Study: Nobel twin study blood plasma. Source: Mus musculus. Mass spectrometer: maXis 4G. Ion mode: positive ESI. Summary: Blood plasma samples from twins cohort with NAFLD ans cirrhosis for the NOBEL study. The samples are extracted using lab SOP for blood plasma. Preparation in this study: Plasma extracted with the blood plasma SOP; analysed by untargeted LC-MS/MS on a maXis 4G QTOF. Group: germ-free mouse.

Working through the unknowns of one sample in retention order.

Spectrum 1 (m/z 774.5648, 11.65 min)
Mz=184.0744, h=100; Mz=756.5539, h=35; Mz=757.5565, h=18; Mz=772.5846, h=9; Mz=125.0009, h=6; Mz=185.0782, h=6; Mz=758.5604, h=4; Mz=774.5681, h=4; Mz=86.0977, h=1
C42H81NO9P+; most likely C42H80NO9P as [M+H]+. No structure assigned.
Peaks:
- 774.5681 = C42H81NO9P+ precursor
- 756.5539 = C42H79NO8P+
- 184.0744 = C5H15NO4P+
- 125.0009 = C2H6O4P+

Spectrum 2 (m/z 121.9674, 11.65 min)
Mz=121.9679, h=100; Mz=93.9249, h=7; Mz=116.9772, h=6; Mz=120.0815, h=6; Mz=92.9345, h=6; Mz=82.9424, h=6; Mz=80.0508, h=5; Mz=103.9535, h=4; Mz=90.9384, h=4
Likely inorganic or metal-containing ion.

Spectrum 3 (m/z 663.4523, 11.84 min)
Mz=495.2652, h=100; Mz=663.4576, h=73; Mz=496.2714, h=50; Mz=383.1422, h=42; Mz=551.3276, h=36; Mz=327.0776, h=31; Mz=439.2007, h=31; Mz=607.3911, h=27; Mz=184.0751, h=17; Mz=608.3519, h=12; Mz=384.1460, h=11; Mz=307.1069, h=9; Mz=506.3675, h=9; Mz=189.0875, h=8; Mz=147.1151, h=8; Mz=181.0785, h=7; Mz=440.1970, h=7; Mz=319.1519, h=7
Ion formula C42H64O4P+; adduct and structure open.

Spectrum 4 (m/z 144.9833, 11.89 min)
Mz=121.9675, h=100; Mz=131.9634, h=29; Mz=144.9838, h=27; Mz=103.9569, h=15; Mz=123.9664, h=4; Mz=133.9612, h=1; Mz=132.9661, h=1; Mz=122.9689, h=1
Probably not a sample metabolite as such: chromium adduct ion, CrC2H7NO3+. A better scan would help confirm this.

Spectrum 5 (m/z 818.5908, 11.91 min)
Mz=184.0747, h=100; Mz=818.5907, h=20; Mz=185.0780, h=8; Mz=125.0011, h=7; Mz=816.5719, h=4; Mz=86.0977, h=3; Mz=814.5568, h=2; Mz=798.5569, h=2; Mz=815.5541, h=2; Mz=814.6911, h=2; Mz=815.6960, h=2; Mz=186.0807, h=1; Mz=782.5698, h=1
Probably PC 36:2;O2, C44H84NO10P, as [M+H]+.
Peaks:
- 818.5907 = C44H85NO10P+ precursor
- 184.0747 = C5H15NO4P+
- 125.0011 = C2H6O4P+

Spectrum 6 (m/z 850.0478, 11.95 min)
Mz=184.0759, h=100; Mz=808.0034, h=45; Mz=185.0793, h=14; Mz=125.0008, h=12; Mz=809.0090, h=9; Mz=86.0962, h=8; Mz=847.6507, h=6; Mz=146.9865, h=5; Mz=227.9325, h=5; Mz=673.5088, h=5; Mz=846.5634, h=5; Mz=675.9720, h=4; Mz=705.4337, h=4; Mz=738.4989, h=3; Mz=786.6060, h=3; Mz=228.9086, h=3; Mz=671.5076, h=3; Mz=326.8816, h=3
Neutral losses: C3H6 to 808.0034. Small ions: 86.0962 C5H12N+. No confident formula. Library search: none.

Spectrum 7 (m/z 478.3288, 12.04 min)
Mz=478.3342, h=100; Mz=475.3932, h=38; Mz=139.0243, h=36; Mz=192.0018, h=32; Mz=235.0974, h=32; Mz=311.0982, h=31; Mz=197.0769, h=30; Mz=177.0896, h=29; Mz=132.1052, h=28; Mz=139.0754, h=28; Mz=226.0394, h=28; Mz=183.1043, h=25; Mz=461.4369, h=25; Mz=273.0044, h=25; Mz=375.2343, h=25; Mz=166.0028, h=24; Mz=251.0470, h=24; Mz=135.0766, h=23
Best ion formula, uncertain: C24H49NO6P+. A better scan would help confirm this.

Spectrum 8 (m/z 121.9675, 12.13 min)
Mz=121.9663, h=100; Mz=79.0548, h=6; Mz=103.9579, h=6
Likely inorganic or metal-containing ion. A better scan would help confirm this.

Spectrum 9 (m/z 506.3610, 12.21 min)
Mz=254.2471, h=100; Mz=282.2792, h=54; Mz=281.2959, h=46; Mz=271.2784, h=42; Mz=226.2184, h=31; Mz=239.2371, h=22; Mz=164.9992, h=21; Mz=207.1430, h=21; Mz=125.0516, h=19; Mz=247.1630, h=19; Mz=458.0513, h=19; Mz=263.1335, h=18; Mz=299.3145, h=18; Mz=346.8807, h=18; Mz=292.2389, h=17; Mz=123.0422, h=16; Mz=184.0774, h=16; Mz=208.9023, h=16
Best ion formula, uncertain: C26H53NO6P+. A better scan would help confirm this.

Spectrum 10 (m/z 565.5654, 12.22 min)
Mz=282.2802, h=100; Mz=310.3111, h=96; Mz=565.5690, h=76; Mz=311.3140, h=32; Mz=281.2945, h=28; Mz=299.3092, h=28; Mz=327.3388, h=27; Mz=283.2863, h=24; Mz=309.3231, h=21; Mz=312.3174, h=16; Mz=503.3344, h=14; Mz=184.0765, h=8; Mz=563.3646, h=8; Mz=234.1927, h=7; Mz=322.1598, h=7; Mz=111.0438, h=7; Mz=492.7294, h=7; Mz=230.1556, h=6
[M+H]+ of C36H72N2O2; a weak lead is N-[2-(hexadecanoylamino)ethyl]octadecanamide, CCCCCCCCCCCCCCCCCC(=O)NCCNC(=O)CCCCCCCCCCCCCCC or something close to it. A better scan would help confirm this.
Peaks:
- 565.5690 = C36H73N2O2+ precursor
- 327.3388 = C20H43N2O+
- 310.3111 = C20H40NO+
- 299.3092 = C18H39N2O+
- 282.2802 = C18H36NO+
- 111.0438 = C6H7O2+
Possible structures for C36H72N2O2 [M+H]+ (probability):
- N-[2-(hexadecanoylamino)ethyl]octadecanamide, CCCCCCCCCCCCCCCCCC(=O)NCCNC(=O)CCCCCCCCCCCCCCC, p=69%
- not listed, p=31%

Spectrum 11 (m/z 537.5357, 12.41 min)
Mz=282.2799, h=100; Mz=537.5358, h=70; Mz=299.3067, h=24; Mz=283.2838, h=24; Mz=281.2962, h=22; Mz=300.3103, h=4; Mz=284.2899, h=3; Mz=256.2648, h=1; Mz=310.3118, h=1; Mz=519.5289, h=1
[M+H]+ of C34H68N2O2; a weak lead is N-[2-(hexadecanoylamino)ethyl]hexadecanamide, CCCCCCCCCCCCCCCC(=O)NCCNC(=O)CCCCCCCCCCCCCCC or something close to it. Likely class: Fatty Acyls.
Peaks:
- 537.5358 = C34H69N2O2+ precursor
- 299.3067 = C18H39N2O+
- 282.2799 = C18H36NO+
- 281.2962 = C18H37N2+
Possible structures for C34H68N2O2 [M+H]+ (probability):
- N-[2-(hexadecanoylamino)ethyl]hexadecanamide, CCCCCCCCCCCCCCCC(=O)NCCNC(=O)CCCCCCCCCCCCCCC, p=68%
- not listed, p=32%

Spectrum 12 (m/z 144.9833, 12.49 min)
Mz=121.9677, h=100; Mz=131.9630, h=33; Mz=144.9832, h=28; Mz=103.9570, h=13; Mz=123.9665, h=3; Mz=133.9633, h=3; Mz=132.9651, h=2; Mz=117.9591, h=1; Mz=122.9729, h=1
Best ion formula, uncertain: C5H2N2NaS+. A better scan would help confirm this. Much of the strong signal is not assigned to this ion.

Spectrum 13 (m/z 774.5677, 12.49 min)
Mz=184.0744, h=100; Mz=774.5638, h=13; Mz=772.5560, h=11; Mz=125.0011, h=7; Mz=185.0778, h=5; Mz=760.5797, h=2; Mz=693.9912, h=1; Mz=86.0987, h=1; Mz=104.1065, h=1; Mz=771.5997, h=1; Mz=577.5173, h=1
C42H81NO9P+; most likely C42H80NO9P as [M+H]+. No structure assigned.
Peaks:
- 774.5638 = C42H81NO9P+ precursor
- 184.0744 = C5H15NO4P+
- 125.0011 = C2H6O4P+

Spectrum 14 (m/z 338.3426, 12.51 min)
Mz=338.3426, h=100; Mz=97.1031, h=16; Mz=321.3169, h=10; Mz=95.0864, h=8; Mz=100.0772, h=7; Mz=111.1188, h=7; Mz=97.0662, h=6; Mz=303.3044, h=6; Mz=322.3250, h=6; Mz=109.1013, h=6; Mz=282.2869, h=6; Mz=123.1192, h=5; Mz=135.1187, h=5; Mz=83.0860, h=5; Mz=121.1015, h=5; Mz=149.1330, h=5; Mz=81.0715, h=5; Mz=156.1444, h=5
Ion formula C22H44NO+; adduct and structure open.

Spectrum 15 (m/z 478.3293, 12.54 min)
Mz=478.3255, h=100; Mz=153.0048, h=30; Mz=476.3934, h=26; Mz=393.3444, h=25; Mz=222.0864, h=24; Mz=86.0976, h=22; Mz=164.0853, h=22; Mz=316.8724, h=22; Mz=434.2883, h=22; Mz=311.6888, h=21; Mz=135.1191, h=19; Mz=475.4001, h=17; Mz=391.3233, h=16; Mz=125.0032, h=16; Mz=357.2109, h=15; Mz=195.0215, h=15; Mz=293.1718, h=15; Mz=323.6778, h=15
Best ion formula, uncertain: C24H49NO6P+.

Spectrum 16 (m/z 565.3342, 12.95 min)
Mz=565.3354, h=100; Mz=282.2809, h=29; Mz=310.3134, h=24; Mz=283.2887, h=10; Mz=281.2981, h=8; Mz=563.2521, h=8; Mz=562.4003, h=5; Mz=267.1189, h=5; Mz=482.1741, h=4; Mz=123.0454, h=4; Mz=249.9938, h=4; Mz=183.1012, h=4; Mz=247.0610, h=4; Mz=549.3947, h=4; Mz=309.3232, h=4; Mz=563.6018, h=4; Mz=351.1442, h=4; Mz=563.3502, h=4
Small ions: 123.0454 C7H7O2+. No confident formula. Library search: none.

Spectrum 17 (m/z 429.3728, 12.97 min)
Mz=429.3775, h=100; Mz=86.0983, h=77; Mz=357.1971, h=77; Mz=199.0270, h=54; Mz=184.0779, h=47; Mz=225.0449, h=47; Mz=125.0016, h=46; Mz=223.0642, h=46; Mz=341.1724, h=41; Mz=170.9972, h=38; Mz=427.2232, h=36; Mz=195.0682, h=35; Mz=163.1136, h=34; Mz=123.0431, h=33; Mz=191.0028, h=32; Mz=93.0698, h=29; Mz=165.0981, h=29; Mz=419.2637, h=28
Small ions: 163.1136 C11H15O+, 93.0698 C7H9+. No confident formula. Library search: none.

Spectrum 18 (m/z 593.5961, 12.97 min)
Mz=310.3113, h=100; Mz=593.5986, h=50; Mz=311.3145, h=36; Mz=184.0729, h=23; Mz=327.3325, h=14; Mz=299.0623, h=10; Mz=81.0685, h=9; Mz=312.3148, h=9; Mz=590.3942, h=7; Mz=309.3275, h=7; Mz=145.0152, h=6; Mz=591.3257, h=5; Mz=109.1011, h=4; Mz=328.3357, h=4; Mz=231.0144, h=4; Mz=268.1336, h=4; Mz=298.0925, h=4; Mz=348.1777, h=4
[M+H]+ of C38H76N2O2; a weak lead is CCCCCCCCCCCCCCCCCC(=O)NCCNC(=O)CCCCCCCCCCCCCCCCC or something close to it.
Peaks:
- 593.5986 = C38H77N2O2+ precursor
- 310.3113 = C20H40NO+
- 309.3275 = C20H41N2+
- 109.1011 = C8H13+
Possible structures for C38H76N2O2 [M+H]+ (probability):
- CCCCCCCCCCCCCCCCCC(=O)NCCNC(=O)CCCCCCCCCCCCCCCCC, p=68%
- not listed, p=32%

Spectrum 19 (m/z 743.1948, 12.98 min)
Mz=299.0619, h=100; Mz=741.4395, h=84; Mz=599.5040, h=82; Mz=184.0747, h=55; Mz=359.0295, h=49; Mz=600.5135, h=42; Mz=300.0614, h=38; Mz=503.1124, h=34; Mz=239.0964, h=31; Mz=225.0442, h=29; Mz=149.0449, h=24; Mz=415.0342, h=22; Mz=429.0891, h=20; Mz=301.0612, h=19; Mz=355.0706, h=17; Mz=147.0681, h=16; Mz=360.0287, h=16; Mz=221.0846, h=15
Likely siloxane background ion.

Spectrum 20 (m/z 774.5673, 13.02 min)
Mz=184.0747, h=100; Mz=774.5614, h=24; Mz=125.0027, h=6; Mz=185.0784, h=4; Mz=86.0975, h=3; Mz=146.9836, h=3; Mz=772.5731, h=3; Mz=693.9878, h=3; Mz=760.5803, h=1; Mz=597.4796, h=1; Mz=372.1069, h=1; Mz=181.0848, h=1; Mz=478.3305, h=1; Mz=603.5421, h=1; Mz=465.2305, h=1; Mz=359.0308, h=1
C42H81NO9P+; most likely C42H80NO9P as [M+H]+. No structure assigned.
Peaks:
- 774.5614 = C42H81NO9P+ precursor
- 184.0747 = C5H15NO4P+

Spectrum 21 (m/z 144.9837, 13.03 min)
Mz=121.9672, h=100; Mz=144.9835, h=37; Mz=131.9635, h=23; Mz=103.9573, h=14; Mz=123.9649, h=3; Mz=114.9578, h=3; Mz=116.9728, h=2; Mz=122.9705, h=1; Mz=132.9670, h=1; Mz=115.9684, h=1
Likely inorganic or metal-containing ion.

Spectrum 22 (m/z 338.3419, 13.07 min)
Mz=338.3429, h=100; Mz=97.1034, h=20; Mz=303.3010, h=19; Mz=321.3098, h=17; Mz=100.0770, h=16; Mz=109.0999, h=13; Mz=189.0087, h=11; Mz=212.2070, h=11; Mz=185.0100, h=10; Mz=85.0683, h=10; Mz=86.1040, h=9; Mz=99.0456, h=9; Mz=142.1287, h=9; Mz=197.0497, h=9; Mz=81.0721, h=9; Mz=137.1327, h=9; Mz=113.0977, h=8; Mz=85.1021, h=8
Ion formula C22H44NO+; adduct and structure open. A better scan would help confirm this.

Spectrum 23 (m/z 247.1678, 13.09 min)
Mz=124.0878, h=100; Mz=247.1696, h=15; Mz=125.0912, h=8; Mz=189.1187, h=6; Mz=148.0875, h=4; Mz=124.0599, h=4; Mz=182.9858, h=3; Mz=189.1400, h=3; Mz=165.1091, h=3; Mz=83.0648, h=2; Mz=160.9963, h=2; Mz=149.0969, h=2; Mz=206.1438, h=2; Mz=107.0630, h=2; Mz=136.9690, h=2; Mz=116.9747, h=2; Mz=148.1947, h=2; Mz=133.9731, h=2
Ion formula C12H19N6+; adduct and structure open. A better scan would help confirm this.
Peaks:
- 247.1696 = C12H19N6+ precursor
- 148.0875 = C8H10N3+
- 124.0878 = C6H10N3+

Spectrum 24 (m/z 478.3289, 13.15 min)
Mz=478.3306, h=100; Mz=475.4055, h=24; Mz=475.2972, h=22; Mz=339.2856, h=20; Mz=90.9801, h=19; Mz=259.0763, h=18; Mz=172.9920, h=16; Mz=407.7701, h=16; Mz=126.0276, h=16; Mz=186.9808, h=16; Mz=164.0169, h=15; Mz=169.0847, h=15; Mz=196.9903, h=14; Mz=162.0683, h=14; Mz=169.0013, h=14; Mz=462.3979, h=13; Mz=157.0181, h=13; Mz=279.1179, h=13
Best ion formula, uncertain: C24H49NO6P+. A better scan would help confirm this. Much of the strong signal is not assigned to this ion.

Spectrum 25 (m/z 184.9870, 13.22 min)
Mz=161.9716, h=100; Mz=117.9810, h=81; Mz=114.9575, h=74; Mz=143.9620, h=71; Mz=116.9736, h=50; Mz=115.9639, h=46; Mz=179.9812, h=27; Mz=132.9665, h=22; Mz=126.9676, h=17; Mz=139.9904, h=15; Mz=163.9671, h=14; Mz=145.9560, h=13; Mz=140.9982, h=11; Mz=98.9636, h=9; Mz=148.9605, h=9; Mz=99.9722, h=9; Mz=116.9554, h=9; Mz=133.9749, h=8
Likely inorganic or metal-containing ion.
